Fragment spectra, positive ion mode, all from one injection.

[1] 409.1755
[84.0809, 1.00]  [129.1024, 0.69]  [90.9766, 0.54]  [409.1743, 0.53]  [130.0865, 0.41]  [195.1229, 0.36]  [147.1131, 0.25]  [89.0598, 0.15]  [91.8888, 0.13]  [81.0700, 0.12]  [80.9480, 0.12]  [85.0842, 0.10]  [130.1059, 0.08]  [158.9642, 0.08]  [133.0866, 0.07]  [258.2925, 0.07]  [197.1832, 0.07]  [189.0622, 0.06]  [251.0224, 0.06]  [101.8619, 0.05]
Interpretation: By mass alone: 147.1131 C6H15N2O2+, 130.0865 C6H12NO2+, 129.1024 C6H13N2O+, 89.0598 C4H9O2+, 84.0809 C5H10N+, 81.0700 C6H9+. RT = 4.7 min

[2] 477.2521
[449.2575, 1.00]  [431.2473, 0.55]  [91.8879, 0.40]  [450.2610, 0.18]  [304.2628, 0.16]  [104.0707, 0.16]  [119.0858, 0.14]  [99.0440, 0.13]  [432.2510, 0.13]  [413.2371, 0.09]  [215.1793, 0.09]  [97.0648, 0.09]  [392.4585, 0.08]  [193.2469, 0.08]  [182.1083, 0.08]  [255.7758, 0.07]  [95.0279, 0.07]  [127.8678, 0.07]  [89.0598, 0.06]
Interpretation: Precursor loses CO to 449.2575, CH2O2 to 431.2473. By mass alone: 119.0858 C9H11+, 104.0707 C4H10NO2+, 99.0440 C5H7O2+, 97.0648 C6H9O+, 89.0598 C4H9O2+. RT = 4.9 min

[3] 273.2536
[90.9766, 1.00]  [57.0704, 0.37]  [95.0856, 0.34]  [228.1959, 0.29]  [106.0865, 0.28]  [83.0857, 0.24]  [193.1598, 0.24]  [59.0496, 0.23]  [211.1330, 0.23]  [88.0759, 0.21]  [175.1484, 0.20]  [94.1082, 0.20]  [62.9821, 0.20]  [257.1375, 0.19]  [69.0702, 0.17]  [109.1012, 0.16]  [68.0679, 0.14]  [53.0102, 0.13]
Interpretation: Precursor loses C2H7N to 228.1959. By mass alone: 109.1012 C8H13+, 106.0865 C4H12NO2+, 95.0856 C7H11+, 88.0759 C4H10NO+, 83.0857 C6H11+, 69.0702 C5H9+, 59.0496 C3H7O+, 57.0704 C4H9+. RT = 6.3 min

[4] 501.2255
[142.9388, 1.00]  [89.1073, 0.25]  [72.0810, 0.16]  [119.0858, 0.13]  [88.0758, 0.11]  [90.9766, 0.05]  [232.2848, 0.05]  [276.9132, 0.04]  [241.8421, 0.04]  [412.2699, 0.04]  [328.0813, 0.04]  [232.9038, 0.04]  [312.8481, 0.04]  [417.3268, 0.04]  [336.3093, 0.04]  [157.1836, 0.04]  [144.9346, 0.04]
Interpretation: By mass alone: 119.0858 C9H11+, 89.1073 C4H13N2+, 88.0758 C4H10NO+, 72.0810 C4H10N+. RT = 4.8 min

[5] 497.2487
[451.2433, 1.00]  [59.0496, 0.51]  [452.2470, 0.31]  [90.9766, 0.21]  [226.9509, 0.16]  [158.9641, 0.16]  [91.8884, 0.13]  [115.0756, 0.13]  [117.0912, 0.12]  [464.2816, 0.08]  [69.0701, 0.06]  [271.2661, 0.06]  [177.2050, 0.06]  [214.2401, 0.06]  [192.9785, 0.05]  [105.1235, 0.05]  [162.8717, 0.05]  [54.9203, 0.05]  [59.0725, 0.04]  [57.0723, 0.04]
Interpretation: Precursor loses CH2O2 to 451.2433. By mass alone: 117.0912 C6H13O2+, 115.0756 C6H11O2+, 69.0701 C5H9+, 59.0496 C3H7O+. RT = 4.0 min

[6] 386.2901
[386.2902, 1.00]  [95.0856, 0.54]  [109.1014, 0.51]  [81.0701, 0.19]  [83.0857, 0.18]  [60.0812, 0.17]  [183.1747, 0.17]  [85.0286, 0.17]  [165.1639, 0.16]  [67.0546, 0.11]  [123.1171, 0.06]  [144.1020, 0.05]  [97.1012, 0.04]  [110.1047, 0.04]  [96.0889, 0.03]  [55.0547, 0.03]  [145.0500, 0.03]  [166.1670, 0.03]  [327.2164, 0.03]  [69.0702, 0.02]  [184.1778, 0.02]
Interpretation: C21H40NO5+; most likely C21H39NO5 as [M+H]+. No structure assigned. Estimated probability 0.84. RT = 4.3 min.
Fragment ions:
  55.0547 C4H7+
  60.0812 C3H10N+
  67.0546 C5H7+
  69.0702 C5H9+
  81.0701 C6H9+
  83.0857 C6H11+
  85.0286 C4H5O2+
  95.0856 C7H11+
  97.1012 C7H13+
  109.1014 C8H13+
  123.1171 C9H15+
  144.1020 C7H14NO2+
  145.0500 C6H9O4+
  165.1639 C12H21+
  183.1747 C12H23O+
  327.2164 C18H31O5+ (loss of C3H9N)
  386.2902 C21H40NO5+ (precursor)

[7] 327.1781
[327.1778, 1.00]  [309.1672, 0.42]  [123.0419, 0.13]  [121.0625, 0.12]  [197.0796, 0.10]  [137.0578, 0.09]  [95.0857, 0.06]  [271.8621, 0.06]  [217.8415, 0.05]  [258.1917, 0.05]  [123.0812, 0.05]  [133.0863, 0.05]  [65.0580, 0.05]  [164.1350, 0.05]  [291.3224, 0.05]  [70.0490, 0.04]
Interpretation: Best ion formula, uncertain: C15H28NaO6+. Estimated probability 0.76. RT = 3.8 min.
Fragment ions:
  95.0857 C7H11+
  121.0625 C6H10NaO+
  123.0419 C5H8NaO2+
  123.0812 C8H11O+
  133.0863 C6H13O3+
  137.0578 C6H10NaO2+
  197.0796 C8H14NaO4+
  309.1672 C15H26NaO5+ (loss of H2O)
  327.1778 C15H28NaO6+ (precursor)

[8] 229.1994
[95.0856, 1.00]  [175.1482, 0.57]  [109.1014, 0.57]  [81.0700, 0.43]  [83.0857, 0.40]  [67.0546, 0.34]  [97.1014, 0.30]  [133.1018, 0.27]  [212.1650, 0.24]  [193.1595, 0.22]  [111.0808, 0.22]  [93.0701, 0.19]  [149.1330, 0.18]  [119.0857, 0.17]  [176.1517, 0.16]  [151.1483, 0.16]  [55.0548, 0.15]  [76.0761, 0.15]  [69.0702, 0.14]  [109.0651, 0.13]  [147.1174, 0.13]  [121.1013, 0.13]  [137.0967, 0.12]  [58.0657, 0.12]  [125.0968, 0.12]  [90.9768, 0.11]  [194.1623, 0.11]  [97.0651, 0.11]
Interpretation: C13H26NO2+; most likely C13H25NO2 as [M+H]+. No structure assigned. The selected precursor is its M+1 isotope peak. Estimated probability 0.73. RT = 4.5 min

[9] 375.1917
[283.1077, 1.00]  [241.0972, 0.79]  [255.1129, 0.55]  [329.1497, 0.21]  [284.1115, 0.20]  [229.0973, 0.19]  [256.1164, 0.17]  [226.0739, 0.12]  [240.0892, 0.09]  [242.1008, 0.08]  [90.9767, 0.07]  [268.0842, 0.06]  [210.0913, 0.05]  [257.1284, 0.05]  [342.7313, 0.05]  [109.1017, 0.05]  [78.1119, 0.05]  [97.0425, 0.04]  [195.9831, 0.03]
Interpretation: C20H27N2O5+; most likely C20H26N2O5 as [M+H]+. No structure assigned. Estimated probability 0.94. RT = 4.1 min.
Fragment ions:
  109.1017 C8H13+
  210.0913 C14H12NO+
  226.0739 C13H10N2O2+•
  229.0973 C13H13N2O2+
  241.0972 C14H13N2O2+
  255.1129 C15H15N2O2+
  257.1284 C15H17N2O2+
  329.1497 C18H21N2O4+ (loss of C2H6O)

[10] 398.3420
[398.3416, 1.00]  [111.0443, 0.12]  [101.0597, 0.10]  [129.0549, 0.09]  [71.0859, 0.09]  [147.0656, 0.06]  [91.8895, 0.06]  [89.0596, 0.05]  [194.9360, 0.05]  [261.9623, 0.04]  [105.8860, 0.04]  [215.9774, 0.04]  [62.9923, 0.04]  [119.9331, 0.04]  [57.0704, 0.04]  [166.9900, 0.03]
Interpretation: Best ion formula, uncertain: C27H44NO+. This spectrum alone may not be enough to confirm it. RT = 3.3 min

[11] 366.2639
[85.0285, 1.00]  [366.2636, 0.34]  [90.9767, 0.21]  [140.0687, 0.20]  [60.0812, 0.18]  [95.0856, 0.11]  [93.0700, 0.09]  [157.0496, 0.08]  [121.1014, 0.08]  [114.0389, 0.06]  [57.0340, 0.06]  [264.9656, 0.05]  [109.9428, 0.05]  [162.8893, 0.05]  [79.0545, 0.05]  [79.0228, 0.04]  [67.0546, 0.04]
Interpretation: Tentatively the lipid CAR 14:3 (C21H35NO4, [M+H]+). Estimated probability 0.65. RT = 4.2 min.
Fragment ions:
  57.0340 C3H5O+
  60.0812 C3H10N+
  67.0546 C5H7+
  79.0545 C6H7+
  85.0285 C4H5O2+
  93.0700 C7H9+
  95.0856 C7H11+
  121.1014 C9H13+
  157.0496 C7H9O4+
  366.2636 C21H36NO4+ (precursor)

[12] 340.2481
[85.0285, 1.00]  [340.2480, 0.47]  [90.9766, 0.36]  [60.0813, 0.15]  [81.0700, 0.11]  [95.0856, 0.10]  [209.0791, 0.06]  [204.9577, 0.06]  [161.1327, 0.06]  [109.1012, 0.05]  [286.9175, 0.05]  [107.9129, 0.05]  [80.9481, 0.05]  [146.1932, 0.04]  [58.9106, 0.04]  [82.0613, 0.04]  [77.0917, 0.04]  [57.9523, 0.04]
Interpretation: Tentatively the lipid CAR 12:2 (C19H33NO4, [M+H]+). Estimated probability 0.55. RT = 4.1 min.
Fragment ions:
  60.0813 C3H10N+
  81.0700 C6H9+
  85.0285 C4H5O2+
  95.0856 C7H11+
  109.1012 C8H13+
  161.1327 C12H17+
  340.2480 C19H34NO4+ (precursor)

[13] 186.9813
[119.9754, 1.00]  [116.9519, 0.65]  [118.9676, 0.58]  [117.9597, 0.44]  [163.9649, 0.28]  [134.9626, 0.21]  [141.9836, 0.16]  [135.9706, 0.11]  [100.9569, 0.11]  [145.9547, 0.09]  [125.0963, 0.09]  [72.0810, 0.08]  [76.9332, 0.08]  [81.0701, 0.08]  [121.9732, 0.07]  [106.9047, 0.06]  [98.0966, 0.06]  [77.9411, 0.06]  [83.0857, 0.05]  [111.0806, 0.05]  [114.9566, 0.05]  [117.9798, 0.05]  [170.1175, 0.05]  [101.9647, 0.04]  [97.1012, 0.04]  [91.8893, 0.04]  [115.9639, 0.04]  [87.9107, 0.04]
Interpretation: Reads as inorganic or metal-containing ion. Estimated probability 0.80. RT = 6.0 min

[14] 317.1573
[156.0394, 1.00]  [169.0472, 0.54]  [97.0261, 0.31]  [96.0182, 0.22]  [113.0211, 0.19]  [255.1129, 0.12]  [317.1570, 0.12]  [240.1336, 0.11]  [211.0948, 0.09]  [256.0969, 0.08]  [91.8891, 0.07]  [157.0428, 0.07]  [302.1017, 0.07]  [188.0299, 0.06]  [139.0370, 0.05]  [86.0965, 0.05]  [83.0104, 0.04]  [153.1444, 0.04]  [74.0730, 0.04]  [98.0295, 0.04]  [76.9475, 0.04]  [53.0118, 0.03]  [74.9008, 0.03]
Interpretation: Candidate ion formulas, none certain: C13H26NaO7+ (68% of fragment height). RT = 3.2 min

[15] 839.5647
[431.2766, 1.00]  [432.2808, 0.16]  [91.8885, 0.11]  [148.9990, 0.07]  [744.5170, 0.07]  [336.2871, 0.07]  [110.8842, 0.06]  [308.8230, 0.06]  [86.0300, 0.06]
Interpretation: Best ion formula, uncertain: C48H80NaO10+. Estimated probability 0.54. RT = 3.8 min.
Fragment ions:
  431.2766 C24H40NaO5+

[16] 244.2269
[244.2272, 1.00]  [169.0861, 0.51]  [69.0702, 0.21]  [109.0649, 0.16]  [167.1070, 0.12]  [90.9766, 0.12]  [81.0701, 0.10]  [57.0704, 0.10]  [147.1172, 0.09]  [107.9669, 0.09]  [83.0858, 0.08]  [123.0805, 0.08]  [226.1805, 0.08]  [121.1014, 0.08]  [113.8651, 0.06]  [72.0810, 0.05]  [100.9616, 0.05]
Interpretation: By mass alone: 83.0858 C6H11+, 72.0810 C4H10N+, 69.0702 C5H9+, 57.0704 C4H9+. RT = 3.4 min

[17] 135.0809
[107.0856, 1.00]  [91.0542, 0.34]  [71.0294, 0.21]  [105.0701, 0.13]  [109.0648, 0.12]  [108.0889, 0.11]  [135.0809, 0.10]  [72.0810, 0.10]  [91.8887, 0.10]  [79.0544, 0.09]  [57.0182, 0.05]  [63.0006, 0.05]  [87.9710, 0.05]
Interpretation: C9H11O+; most likely C9H10O as [M+H]+. No structure assigned. Likely class: Benzene and substituted derivatives. Estimated probability 0.85. RT = 4.8 min.
Chance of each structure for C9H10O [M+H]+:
  3,4-Dimethylbenzaldehyde, Cc1ccc(C=O)cc1C (0.15)
  2,4-Dimethylbenzaldehyde, Cc1ccc(C=O)c(C)c1 (0.07)
  3,5-Dimethylbenzaldehyde, Cc1cc(C)cc(C=O)c1 (0.04)
  not listed (0.74)
Fragment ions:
  79.0544 C6H7+ (loss of C3H4O)
  91.0542 C7H7+ (loss of C2H4O)
  105.0701 C8H9+ (loss of CH2O)
  107.0856 C8H11+ (loss of CO)
  109.0648 C7H9O+ (loss of C2H2)
  135.0809 C9H11O+ (precursor)

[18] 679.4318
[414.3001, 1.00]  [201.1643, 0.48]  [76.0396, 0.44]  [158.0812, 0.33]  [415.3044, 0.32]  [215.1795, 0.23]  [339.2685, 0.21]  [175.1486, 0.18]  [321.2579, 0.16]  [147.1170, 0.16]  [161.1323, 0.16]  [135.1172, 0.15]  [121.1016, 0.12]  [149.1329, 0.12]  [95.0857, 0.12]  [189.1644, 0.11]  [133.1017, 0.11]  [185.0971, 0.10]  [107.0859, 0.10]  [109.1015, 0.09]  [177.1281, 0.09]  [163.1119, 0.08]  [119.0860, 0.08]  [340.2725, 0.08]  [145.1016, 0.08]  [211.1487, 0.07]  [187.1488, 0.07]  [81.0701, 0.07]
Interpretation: By mass alone: 163.1119 C11H15O+, 161.1323 C12H17+, 158.0812 C7H12NO3+, 149.1329 C11H17+, 147.1170 C11H15+, 145.1016 C11H13+, 135.1172 C10H15+, 133.1017 C10H13+, 121.1016 C9H13+, 119.0860 C9H11+, 109.1015 C8H13+, 107.0859 C8H11+, 95.0857 C7H11+, 81.0701 C6H9+, 76.0396 C2H6NO2+. Candidate ion formulas, none certain: C40H59N2O7+ (90% of fragment height). RT = 6.2 min

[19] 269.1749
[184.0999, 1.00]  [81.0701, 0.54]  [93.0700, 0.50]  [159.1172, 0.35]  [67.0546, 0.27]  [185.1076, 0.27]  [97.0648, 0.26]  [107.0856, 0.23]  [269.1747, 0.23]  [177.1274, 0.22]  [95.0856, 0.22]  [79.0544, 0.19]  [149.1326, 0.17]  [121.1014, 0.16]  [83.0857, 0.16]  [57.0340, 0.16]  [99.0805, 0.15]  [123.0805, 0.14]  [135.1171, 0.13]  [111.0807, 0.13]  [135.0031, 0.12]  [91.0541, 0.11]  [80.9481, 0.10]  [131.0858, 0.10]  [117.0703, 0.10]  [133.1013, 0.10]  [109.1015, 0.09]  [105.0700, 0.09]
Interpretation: Composition C15H25O4+; not identified further. Estimated probability 0.95. RT = 3.9 min.
Fragment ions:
  57.0340 C3H5O+
  67.0546 C5H7+
  79.0544 C6H7+
  81.0701 C6H9+
  83.0857 C6H11+
  91.0541 C7H7+
  93.0700 C7H9+
  95.0856 C7H11+
  97.0648 C6H9O+
  99.0805 C6H11O+
  105.0700 C8H9+
  107.0856 C8H11+
  109.1015 C8H13+
  111.0807 C7H11O+
  117.0703 C9H9+
  121.1014 C9H13+
  123.0805 C8H11O+
  131.0858 C10H11+
  133.1013 C10H13+
  135.1171 C10H15+
  149.1326 C11H17+
  159.1172 C12H15+
  177.1274 C12H17O+ (loss of C3H8O3)
  269.1747 C15H25O4+ (precursor)

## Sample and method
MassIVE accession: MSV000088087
